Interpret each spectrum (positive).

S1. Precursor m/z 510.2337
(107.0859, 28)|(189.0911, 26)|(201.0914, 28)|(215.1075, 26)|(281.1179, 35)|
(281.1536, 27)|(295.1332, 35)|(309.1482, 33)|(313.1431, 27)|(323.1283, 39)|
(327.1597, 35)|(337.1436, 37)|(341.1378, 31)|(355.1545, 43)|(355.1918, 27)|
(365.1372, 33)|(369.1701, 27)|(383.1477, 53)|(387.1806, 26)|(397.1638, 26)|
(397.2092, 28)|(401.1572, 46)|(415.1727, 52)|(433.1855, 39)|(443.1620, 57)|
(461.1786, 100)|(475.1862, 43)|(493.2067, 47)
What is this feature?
The ion is C25H36NO10+. Observed at 8.4 min.

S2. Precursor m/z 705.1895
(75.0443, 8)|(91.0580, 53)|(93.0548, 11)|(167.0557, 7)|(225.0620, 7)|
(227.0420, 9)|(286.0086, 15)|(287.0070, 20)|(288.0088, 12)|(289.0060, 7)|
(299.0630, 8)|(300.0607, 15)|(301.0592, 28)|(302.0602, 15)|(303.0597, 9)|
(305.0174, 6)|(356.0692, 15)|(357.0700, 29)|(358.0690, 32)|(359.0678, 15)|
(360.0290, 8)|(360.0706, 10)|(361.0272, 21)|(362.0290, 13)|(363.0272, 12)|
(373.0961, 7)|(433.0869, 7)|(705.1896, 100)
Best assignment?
Fragments with one fitting formula: 93.0548 C3H9O3+, 75.0443 C3H7O2+. No formula scored well. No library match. Observed at 12.2 min.

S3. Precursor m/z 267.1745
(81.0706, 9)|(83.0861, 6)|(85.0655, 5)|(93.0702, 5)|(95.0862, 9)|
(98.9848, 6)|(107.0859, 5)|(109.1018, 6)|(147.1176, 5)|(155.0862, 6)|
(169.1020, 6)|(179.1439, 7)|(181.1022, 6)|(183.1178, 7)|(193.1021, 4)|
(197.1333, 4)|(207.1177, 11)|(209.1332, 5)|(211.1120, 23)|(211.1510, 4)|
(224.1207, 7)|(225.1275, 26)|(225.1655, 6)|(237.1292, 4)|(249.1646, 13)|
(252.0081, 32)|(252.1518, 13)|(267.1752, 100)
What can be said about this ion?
The ion is C19H23O+. Observed at 10.7 min.
Peak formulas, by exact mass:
  81.0706 C6H9+ (loss of C13H14O)
  83.0861 C6H11+ (loss of C13H12O)
  85.0655 C5H9O+ (loss of C14H14)
  93.0702 C7H9+ (loss of C12H14O)
  95.0862 C7H11+ (loss of C12H12O)
  107.0859 C8H11+ (loss of C11H12O)
  109.1018 C8H13+ (loss of C11H10O)
  147.1176 C11H15+ (loss of C8H8O)
  155.0862 C12H11+ (loss of C7H12O)
  169.1020 C13H13+ (loss of C6H10O)
  179.1439 C12H19O+ (loss of C7H4)
  181.1022 C14H13+ (loss of C5H10O)
  183.1178 C14H15+ (loss of C5H8O)
  193.1021 C15H13+ (loss of C4H10O)
  197.1333 C15H17+ (loss of C4H6O)
  207.1177 C16H15+ (loss of C3H8O)
  209.1332 C16H17+ (loss of C3H6O)
  211.1120 C15H15O+ (loss of C4H8)
  224.1207 C16H16O+•
  225.1275 C16H17O+ (loss of C3H6)
  225.1655 C17H21+ (loss of C2H2O)
  237.1292 C17H17O+ (loss of C2H6)
  249.1646 C19H21+ (loss of H2O)
  252.1518 C18H20O+•
  267.1752 C19H23O+ (precursor)

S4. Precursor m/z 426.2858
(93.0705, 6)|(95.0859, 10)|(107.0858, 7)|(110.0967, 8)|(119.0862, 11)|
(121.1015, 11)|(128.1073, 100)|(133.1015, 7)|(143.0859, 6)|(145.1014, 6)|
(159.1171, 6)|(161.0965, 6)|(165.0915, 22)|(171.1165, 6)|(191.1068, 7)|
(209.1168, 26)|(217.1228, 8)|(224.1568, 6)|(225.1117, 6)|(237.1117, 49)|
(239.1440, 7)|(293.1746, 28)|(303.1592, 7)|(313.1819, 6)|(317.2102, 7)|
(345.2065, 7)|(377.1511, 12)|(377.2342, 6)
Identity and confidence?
Ion formula probably C23H40NO6+. Observed at 10.5 min.
Peak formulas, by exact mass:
  93.0705 C7H9+
  95.0859 C7H11+
  107.0858 C8H11+
  119.0862 C9H11+
  121.1015 C9H13+
  133.1015 C10H13+
  143.0859 C11H11+
  145.1014 C11H13+
  159.1171 C12H15+
  161.0965 C11H13O+
  165.0915 C10H13O2+
  171.1165 C13H15+
  191.1068 C12H15O2+
  217.1228 C14H17O2+
  293.1746 C17H25O4+ (loss of C6H15NO2)
  313.1819 C20H25O3+ (loss of C3H15NO3)
  345.2065 C21H29O4+ (loss of C2H11NO2)
  377.2342 C22H33O5+ (loss of CH7NO)

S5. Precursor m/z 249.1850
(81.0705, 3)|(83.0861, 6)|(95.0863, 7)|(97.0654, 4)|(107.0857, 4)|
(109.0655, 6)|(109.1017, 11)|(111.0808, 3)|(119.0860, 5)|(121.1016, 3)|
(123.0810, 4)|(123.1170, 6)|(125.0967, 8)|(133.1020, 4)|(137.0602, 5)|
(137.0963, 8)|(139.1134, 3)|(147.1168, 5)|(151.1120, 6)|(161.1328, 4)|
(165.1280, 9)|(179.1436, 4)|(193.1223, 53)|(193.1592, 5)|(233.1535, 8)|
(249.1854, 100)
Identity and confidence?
Likely formula C16H24O2 ([M+H]+, ion C16H25O2+). Observed at 10.9 min.
Peak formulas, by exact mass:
  81.0705 C6H9+ (loss of C10H16O2)
  83.0861 C6H11+ (loss of C10H14O2)
  95.0863 C7H11+ (loss of C9H14O2)
  97.0654 C6H9O+ (loss of C10H16O)
  107.0857 C8H11+ (loss of C8H14O2)
  109.0655 C7H9O+ (loss of C9H16O)
  109.1017 C8H13+ (loss of C8H12O2)
  111.0808 C7H11O+ (loss of C9H14O)
  119.0860 C9H11+ (loss of C7H14O2)
  121.1016 C9H13+ (loss of C7H12O2)
  123.0810 C8H11O+ (loss of C8H14O)
  123.1170 C9H15+ (loss of C7H10O2)
  125.0967 C8H13O+ (loss of C8H12O)
  133.1020 C10H13+ (loss of C6H12O2)
  137.0602 C8H9O2+ (loss of C8H16)
  137.0963 C9H13O+ (loss of C7H12O)
  147.1168 C11H15+ (loss of C5H10O2)
  151.1120 C10H15O+ (loss of C6H10O)
  161.1328 C12H17+ (loss of C4H8O2)
  165.1280 C11H17O+ (loss of C5H8O)
  179.1436 C12H19O+ (loss of C4H6O)
  193.1223 C12H17O2+ (loss of C4H8)
  193.1592 C13H21O+ (loss of C3H4O)
  233.1535 C15H21O2+ (loss of CH4)
  249.1854 C16H25O2+ (precursor)
Candidates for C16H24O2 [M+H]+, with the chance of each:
  3',5'-Bis(tert-butyl)-4'-hydroxyacetophenone, CC(=O)c1cc(C(C)(C)C)c(O)c(C(C)(C)C)c1 (13%)
  other (87%)

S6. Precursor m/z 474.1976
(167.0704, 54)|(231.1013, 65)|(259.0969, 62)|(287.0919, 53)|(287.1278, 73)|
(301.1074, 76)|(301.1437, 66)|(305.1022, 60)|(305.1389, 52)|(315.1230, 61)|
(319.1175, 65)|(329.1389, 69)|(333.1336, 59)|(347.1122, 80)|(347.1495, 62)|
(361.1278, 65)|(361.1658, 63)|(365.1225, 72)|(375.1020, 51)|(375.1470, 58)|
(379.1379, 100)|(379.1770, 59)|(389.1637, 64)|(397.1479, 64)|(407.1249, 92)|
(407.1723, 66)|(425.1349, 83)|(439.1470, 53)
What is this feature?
Likely formula C21H28O11 ([M+NH4]+, ion C21H32NO11+). Observed at 6.9 min.

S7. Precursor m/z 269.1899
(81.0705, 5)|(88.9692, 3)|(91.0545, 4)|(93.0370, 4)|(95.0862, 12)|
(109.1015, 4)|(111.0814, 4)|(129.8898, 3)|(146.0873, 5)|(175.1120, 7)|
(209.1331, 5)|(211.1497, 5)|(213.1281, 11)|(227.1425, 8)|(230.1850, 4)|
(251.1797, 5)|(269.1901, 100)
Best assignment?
Ion formula probably C19H25O+. Observed at 10.8 min.
Peak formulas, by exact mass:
  81.0705 C6H9+ (loss of C13H16O)
  91.0545 C7H7+ (loss of C12H18O)
  95.0862 C7H11+ (loss of C12H14O)
  109.1015 C8H13+ (loss of C11H12O)
  111.0814 C7H11O+ (loss of C12H14)
  175.1120 C12H15O+ (loss of C7H10)
  209.1331 C16H17+ (loss of C3H8O)
  211.1497 C16H19+ (loss of C3H6O)
  213.1281 C15H17O+ (loss of C4H8)
  251.1797 C19H23+ (loss of H2O)
  269.1901 C19H25O+ (precursor)

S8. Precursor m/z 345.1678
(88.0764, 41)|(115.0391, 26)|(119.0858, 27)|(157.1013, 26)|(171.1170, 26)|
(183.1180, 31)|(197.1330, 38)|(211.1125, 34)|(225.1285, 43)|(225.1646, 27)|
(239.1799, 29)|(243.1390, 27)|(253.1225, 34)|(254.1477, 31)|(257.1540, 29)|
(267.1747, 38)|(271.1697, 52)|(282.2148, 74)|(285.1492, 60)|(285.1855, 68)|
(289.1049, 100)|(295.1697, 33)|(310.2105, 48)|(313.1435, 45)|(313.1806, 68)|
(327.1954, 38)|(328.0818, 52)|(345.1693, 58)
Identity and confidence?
Likely formula C18H26O5 ([M+Na]+, ion C18H26NaO5+). Another ion of the same compound would help confirm this. Observed at 10.2 min.
Peak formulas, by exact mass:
  115.0391 C5H7O3+
  119.0858 C9H11+
  157.1013 C12H13+ (loss of C6H13NaO5)
  171.1170 C13H15+ (loss of C5H11NaO5)
  183.1180 C14H15+ (loss of C4H11NaO5)
  197.1330 C15H17+ (loss of C3H9NaO5)
  211.1125 C15H15O+ (loss of C3H11NaO4)
  225.1285 C16H17O+ (loss of C2H9NaO4)
  225.1646 C17H21+ (loss of CH5NaO5)
  243.1390 C16H19O2+ (loss of C2H7NaO3)
  253.1225 C17H17O2+ (loss of CH9NaO3)
  257.1540 C17H21O2+ (loss of CH5NaO3)
  271.1697 C18H23O2+ (loss of H3NaO3)
  285.1492 C18H21O3+ (loss of H5NaO2)
  289.1049 C14H18NaO5+ (loss of C4H8)
  313.1435 C17H22NaO4+ (loss of CH4O)
  345.1693 C18H26NaO5+ (precursor)

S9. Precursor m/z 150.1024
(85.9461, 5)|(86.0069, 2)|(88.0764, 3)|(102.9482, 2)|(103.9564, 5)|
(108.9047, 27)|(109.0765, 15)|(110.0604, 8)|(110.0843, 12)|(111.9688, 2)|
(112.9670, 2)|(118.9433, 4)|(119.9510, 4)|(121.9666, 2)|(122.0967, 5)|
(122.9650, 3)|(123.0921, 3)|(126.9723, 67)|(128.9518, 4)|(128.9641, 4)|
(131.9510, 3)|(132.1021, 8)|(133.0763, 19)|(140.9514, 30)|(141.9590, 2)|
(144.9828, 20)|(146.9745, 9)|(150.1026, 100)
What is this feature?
Ion formula probably C8H12N3+. The call may need more than this one scan. Observed at 13.1 min.

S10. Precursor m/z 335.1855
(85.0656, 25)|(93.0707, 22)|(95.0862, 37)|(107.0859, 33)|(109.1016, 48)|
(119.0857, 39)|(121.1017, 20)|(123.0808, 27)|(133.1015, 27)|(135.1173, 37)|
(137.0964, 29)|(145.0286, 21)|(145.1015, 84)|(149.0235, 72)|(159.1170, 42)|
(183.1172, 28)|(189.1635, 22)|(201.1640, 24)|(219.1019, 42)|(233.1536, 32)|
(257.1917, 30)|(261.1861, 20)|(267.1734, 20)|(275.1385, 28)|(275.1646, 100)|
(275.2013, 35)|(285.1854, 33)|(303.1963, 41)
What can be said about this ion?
Likely formula C19H26O5 ([M+H]+, ion C19H27O5+). Observed at 10.8 min.
Peak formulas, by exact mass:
  85.0656 C5H9O+
  93.0707 C7H9+
  95.0862 C7H11+
  107.0859 C8H11+
  109.1016 C8H13+
  119.0857 C9H11+
  121.1017 C9H13+
  123.0808 C8H11O+
  133.1015 C10H13+
  135.1173 C10H15+
  137.0964 C9H13O+ (loss of C10H14O4)
  145.0286 C9H5O2+ (loss of C10H22O3)
  145.1015 C11H13+ (loss of C8H14O5)
  149.0235 C8H5O3+ (loss of C11H22O2)
  159.1170 C12H15+ (loss of C7H12O5)
  183.1172 C14H15+ (loss of C5H12O5)
  189.1635 C14H21+ (loss of C5H6O5)
  201.1640 C15H21+ (loss of C4H6O5)
  219.1019 C13H15O3+ (loss of C6H12O2)
  233.1536 C15H21O2+ (loss of C4H6O3)
  257.1917 C18H25O+ (loss of CH2O4)
  261.1861 C17H25O2+ (loss of C2H2O3)
  275.1646 C17H23O3+ (loss of C2H4O2)

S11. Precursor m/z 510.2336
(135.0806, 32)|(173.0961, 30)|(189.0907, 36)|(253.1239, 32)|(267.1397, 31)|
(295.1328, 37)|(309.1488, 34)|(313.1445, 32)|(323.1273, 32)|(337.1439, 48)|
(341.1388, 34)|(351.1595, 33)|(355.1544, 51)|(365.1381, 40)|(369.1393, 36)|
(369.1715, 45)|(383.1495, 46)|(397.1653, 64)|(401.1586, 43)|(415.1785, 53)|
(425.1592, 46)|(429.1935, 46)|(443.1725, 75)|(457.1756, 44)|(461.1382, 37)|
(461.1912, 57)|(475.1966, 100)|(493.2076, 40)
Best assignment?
Ion formula probably C25H36NO10+. Observed at 7.1 min.
Peak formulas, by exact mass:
  135.0806 C9H11O+
  173.0961 C12H13O+
  253.1239 C17H17O2+
  267.1397 C18H19O2+
  313.1445 C19H21O4+ (loss of C6H15NO6)
  351.1595 C22H23O4+ (loss of C3H13NO6)
  365.1381 C22H21O5+ (loss of C3H15NO5)
  369.1715 C22H25O5+ (loss of C3H11NO5)
  383.1495 C22H23O6+ (loss of C3H13NO4)
  397.1653 C23H25O6+ (loss of C2H11NO4)
  415.1785 C23H27O7+ (loss of C2H9NO3)
  425.1592 C24H25O7+ (loss of CH11NO3)
  429.1935 C24H29O7+ (loss of CH7NO3)
  443.1725 C24H27O8+ (loss of CH9NO2)
  475.1966 C25H31O9+ (loss of H2O + NH3)
  493.2076 C25H33O10+ (loss of NH3)

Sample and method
Source given for the study: environmental samples
Acquired on: Q Exactive
Preparation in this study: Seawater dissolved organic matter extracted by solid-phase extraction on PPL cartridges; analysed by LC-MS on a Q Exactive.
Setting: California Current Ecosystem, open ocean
Extract: solid-phase extraction, PPL cartridge
Material: seawater dissolved organic matter
Data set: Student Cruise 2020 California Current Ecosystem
Keywords: DOM, Ocean, CCE
